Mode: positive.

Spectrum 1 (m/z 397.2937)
Mz 93.0695 Int 46 [C7H9+], Mz 121.0646 Int 999 [C8H9O+], Mz 133.0858 Int 409, Mz 147.0803 Int 122 [C10H11O+], Mz 165.0909 Int 775 [C10H13O2+], Mz 177.1119 Int 67, Mz 183.1012 Int 57 [C10H15O3+], Mz 209.1170 Int 184 [C12H17O3+], Mz 227.1274 Int 53 [C12H19O4+], Mz 247.2054 Int 205 [C17H27O+], Mz 271.1536 Int 443 [C14H23O5+], Mz 291.2316 Int 158 [C19H31O2+]
Identity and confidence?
Tentatively nonoxynol 4, CCCCCCCCCc1ccc(OCCOCCOCCOCCO)cc1 or a related isomer (C23H40O5, [M+H]+). Estimated probability 0.50. Elutes at 417 s.
Ranked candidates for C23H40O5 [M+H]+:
- nonoxynol 4, CCCCCCCCCc1ccc(OCCOCCOCCOCCO)cc1: 0.08
- CCCCCCC(C)(C)c1ccc(OCCOCCOCCOCCO)cc1: 0.06
- other: 0.86

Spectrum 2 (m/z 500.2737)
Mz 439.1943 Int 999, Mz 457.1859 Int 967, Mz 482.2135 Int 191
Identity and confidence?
Ion formula C23H44NNaO7P+; adduct and structure open. A better scan would help confirm this. Much of the strong signal is not assigned to this ion. Elutes at 419 s.

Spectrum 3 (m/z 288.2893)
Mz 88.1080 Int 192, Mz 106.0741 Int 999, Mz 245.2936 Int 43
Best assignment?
Ion formula probably C17H38NO2+. Elutes at 426 s.

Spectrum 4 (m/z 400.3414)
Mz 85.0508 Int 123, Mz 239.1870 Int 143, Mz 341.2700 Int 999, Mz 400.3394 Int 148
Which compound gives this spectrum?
Ion formula probably C23H46NO4+. A better scan would help confirm this. Elutes at 427 s.

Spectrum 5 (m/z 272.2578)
Mz 244.2633 Int 786 [C15H34NO+], Mz 254.2477 Int 325 [C16H32NO+], Mz 272.2589 Int 999 [C16H34NO2+ (precursor)]
Annotation?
C16H34NO2+; most likely C16H33NO2 as [M+H]+. No structure assigned. Estimated probability 0.84. Elutes at 428 s.

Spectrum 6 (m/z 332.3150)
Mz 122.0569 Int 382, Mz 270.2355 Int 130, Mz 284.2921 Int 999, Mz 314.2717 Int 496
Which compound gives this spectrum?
Ion formula probably C19H42NO3+. A better scan would help confirm this. Elutes at 431 s.

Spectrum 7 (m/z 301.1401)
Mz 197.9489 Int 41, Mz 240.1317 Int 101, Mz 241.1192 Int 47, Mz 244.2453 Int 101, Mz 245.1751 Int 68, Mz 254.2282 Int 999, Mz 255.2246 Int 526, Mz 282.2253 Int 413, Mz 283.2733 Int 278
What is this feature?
Ion formula probably C16H22NaO4+. A better scan would help confirm this. Much of the strong signal is not assigned to this ion. Elutes at 433 s.

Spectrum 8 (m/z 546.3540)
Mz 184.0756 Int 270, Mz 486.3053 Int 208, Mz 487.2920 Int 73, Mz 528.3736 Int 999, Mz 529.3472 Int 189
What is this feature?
Ion formula C28H53NO7P+; adduct and structure open. A better scan would help confirm this. Much of the strong signal is not assigned to this ion. Elutes at 439 s.

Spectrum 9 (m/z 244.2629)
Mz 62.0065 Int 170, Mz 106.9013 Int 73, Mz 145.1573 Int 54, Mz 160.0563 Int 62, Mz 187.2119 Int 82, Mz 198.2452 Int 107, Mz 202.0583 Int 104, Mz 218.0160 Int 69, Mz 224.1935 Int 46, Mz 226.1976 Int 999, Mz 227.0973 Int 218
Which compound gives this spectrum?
Ion formula probably C15H34NO+. Much of the strong signal is not assigned to this ion. Elutes at 440 s.

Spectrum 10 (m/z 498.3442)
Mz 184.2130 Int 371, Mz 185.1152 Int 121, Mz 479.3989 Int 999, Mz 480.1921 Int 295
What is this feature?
Ion formula probably C24H51NO7P+. The selected precursor is its M+2 isotope peak. Elutes at 442 s.

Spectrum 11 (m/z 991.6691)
Mz 478.3851 Int 182, Mz 496.4164 Int 999, Mz 497.1988 Int 186, Mz 510.4111 Int 64, Mz 599.4723 Int 259 [C30H68N2O7P+], Mz 600.4252 Int 56 [C29H63NO9P+]
Identity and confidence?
Ion formula C48H101N2O14P2+; adduct and structure open. A better scan would help confirm this. Estimated probability 0.96. Elutes at 444 s.

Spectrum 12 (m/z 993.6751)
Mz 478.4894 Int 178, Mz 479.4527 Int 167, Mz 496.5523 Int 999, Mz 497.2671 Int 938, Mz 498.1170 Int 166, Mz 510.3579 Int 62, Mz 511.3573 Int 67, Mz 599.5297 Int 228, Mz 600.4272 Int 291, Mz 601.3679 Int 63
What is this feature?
Ion formula C48H101N2O14P2+; adduct and structure open. The selected precursor is its M+2 isotope peak. Elutes at 446 s.

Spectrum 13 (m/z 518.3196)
Mz 104.1068 Int 391 [C5H14NO+], Mz 146.9818 Int 106 [C2H5NaO4P+], Mz 313.2738 Int 77 [C19H37O3+], Mz 459.2481 Int 999 [C21H41NaO7P+], Mz 518.3217 Int 47 [C24H50NNaO7P+ (precursor)]
What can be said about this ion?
Likely the lipid LPC 16:0 (C24H50NO7P, [M+Na]+). Estimated probability 0.73. Elutes at 446 s.

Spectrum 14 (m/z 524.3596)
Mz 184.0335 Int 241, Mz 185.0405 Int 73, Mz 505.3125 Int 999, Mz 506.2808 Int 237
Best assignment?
Ion formula probably C26H53NO7P+. The selected precursor is its M+2 isotope peak. Elutes at 461 s.

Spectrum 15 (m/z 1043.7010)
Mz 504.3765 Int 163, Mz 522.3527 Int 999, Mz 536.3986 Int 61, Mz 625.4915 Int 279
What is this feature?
Ion formula probably C52H105N2O14P2+. A better scan would help confirm this. Much of the strong signal is not assigned to this ion. Elutes at 461 s.

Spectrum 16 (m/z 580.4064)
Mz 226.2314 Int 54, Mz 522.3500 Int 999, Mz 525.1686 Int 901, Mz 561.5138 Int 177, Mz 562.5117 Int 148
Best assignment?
Ion formula probably C28H59N3O7P+. A better scan would help confirm this. Much of the strong signal is not assigned to this ion. Elutes at 464 s.

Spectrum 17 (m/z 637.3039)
Mz 337.0238 Int 75 [C11H15O8P2+], Mz 393.0865 Int 176 [C15H23O8P2+], Mz 469.1180 Int 48 [C21H27O8P2+], Mz 525.1804 Int 400 [C25H35O8P2+], Mz 581.2426 Int 999 [C29H43O8P2+], Mz 582.2466 Int 91, Mz 637.3057 Int 130 [C33H51O8P2+ (precursor)]
Best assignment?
Ion formula probably C33H51O8P2+. Estimated probability 0.58. Elutes at 467 s.
Ranked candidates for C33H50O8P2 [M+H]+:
- CC(C)(C)c1ccc(OP2(=O)OCC3(CO2)COP(=O)(Oc2ccc(C(C)(C)C)cc2C(C)(C)C)OC3)c(C(C)(C)C)c1: 0.47
- other: 0.53

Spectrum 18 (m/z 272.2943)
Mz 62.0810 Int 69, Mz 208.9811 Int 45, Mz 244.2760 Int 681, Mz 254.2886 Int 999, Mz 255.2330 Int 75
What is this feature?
Ion formula probably C17H38NO+. A better scan would help confirm this. Much of the strong signal is not assigned to this ion. Elutes at 476 s.

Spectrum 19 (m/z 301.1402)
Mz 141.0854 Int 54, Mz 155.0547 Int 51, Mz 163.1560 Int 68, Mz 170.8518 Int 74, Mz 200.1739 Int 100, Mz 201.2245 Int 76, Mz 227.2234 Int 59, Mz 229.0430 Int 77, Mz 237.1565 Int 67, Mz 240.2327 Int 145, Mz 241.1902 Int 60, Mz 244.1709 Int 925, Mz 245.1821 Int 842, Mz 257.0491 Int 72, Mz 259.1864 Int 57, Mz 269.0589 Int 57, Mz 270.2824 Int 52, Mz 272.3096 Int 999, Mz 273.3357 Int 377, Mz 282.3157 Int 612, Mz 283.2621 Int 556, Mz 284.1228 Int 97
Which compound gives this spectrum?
Ion formula C16H22NaO4+; adduct and structure open. This ion alone may not settle the call. Much of the strong signal is not assigned to this ion. Elutes at 477 s.

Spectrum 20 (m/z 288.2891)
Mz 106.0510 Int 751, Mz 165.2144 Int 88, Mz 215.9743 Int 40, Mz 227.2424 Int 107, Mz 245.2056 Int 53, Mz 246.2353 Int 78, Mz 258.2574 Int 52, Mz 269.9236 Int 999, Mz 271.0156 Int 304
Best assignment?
Ion formula probably C17H38NO2+. Much of the strong signal is not assigned to this ion. Elutes at 478 s.

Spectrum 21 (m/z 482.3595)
Mz 104.1068 Int 999 [C5H14NO+], Mz 124.9998 Int 44 [C2H6O4P+], Mz 184.0734 Int 238 [C5H15NO4P+], Mz 482.3599 Int 686 [C24H53NO6P+ (precursor)]
Annotation?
Likely the lipid LPC O-16:0 (C24H52NO6P, [M+H]+). Estimated probability 0.84. Elutes at 486 s.

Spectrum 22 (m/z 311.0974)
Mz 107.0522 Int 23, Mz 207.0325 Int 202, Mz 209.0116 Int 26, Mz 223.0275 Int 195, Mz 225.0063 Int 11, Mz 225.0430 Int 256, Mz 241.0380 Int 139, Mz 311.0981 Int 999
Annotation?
Reads as siloxane background ion. Estimated probability 0.95. Elutes at 491 s.

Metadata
Species: Homo sapiens
Study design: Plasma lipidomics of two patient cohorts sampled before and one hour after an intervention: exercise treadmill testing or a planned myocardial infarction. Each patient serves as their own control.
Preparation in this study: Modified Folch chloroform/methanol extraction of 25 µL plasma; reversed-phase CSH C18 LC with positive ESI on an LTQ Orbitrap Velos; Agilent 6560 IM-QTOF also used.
Extract: modified Folch chloroform/methanol
Material: plasma
Method: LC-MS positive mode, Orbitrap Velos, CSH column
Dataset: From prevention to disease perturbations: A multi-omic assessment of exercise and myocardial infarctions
